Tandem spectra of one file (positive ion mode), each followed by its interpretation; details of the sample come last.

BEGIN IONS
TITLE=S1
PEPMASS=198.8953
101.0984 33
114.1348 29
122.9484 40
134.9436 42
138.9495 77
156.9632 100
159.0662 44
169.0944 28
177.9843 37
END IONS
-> Reads as inorganic or metal-containing ion. Estimated probability 0.65. Elutes at 1.9 min.

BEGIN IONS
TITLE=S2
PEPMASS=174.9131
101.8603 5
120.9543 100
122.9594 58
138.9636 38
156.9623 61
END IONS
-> Reads as inorganic or metal-containing ion. Estimated probability 0.65. Elutes at 2.0 min.

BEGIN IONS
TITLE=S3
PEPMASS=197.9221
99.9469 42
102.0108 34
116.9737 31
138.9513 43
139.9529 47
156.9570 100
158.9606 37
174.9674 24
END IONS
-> Reads as inorganic or metal-containing ion. Estimated probability 0.65. Elutes at 1.8 min.

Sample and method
Acquired on: maXis
Preparation in this study: Compounds diluted from 10 mM DMSO stock into methanol to 10 µM; Kinetex C18 column, 7 min water-acetonitrile gradient with 0.1% formic acid, Bruker maXis qTOF, positive ESI, data-dependent MS/MS.
Method: Bruker maXis qTOF, C18, positive ESI, data-dependent MS/MS
Run type: standard
Material: BELLADONNINE
Extract: methanol
Title: Pretwick Phytochemical Library (NIH)
